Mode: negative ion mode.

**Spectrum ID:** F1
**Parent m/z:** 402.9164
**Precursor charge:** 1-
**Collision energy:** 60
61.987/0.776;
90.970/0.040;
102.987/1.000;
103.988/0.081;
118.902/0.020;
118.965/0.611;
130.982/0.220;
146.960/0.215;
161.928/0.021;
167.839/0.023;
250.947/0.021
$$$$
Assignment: Reads as inorganic or metal-containing ion. Estimated probability 0.80. RT 73 s.

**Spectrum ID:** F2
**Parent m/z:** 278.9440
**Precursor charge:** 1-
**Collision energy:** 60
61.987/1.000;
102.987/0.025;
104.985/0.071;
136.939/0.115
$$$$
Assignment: Reads as inorganic or metal-containing ion. Estimated probability 0.80. RT 73 s.

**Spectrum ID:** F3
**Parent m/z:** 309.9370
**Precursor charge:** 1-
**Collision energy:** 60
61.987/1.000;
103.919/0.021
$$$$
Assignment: Reads as inorganic or metal-containing ion. A better scan would help confirm this. Estimated probability 0.78. RT 75 s.

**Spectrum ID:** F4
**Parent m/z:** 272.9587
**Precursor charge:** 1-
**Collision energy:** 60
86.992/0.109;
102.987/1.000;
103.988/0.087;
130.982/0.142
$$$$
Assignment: Reads as inorganic or metal-containing ion. Estimated probability 0.80. RT 75 s.

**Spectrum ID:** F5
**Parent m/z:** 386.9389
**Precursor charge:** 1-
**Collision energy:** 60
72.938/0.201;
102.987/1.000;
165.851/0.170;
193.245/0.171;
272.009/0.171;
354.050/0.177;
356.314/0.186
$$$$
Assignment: Reads as inorganic or metal-containing ion. A better scan would help confirm this. Estimated probability 0.78. RT 77 s.

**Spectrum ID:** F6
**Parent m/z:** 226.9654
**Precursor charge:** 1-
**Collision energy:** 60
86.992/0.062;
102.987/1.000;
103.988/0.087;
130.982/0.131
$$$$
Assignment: Reads as inorganic or metal-containing ion. Estimated probability 0.80. RT 77 s.

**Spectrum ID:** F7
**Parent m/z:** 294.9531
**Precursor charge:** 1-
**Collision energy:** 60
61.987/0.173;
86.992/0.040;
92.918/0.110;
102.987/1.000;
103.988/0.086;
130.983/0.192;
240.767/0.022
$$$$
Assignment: Reads as inorganic or metal-containing ion. Estimated probability 0.80. RT 77 s.

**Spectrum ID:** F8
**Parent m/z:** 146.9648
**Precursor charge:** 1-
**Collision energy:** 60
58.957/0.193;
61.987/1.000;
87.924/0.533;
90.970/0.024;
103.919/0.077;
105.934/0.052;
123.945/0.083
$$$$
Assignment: Reads as inorganic or metal-containing ion. A better scan would help confirm this. Estimated probability 0.78. RT 77 s.

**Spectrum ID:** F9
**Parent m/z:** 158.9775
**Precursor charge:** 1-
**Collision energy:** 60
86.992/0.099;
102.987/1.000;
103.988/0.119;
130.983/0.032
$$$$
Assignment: Reads as inorganic or metal-containing ion. Estimated probability 0.80. RT 79 s.

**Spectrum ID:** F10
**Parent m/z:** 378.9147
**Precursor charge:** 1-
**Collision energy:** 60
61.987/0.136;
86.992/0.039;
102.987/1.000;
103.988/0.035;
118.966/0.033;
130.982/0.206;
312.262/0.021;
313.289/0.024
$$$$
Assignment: Reads as inorganic or metal-containing ion. Estimated probability 0.80. RT 79 s.

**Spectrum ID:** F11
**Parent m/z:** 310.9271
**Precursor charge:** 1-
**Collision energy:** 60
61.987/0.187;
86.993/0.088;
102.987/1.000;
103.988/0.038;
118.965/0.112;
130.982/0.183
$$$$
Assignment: Reads as inorganic or metal-containing ion. Estimated probability 0.80. RT 79 s.

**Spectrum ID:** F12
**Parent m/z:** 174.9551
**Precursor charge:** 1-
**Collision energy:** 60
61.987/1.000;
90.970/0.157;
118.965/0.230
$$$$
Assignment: Reads as inorganic or metal-containing ion. A better scan would help confirm this. Estimated probability 0.78. RT 81 s.

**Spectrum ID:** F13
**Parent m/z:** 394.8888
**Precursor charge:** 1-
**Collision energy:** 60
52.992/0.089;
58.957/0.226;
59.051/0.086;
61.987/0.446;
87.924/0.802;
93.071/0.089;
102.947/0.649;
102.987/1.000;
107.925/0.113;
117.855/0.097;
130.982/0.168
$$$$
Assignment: Reads as inorganic or metal-containing ion. Estimated probability 0.80. RT 81 s.

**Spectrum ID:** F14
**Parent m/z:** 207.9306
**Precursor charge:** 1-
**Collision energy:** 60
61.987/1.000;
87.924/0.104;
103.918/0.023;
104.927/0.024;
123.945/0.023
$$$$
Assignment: Reads as inorganic or metal-containing ion. Estimated probability 0.80. RT 83 s.

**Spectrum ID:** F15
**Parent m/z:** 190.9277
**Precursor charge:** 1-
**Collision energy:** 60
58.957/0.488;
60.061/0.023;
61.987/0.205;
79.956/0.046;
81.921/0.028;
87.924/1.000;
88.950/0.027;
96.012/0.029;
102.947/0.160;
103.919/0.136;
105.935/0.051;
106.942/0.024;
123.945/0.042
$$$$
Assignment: Reads as inorganic or metal-containing ion. Estimated probability 0.80. RT 86 s.

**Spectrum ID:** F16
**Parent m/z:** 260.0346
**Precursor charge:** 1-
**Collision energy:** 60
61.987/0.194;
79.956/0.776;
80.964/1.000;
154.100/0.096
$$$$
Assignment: Reads as inorganic or metal-containing ion. Estimated probability 0.80. RT 86 s.

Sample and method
Species: Rattus norvegicus
Acquired on: Thermo Q Exactive Orbitrap
This injection: material: feces; dose: 100 mg/kg body weight; health: CCl4-induced liver fibrosis; time: 2 weeks; treatment: 40% CCl4 + corn oil(Two times each week); concentration: 100 mg/kg (body weight)
Dataset: Bashaga Mongolian medicine anti-liver based on ' intestinal flora-tryptophan metabolism-liver axis ' Study on the mechanism of fiber action
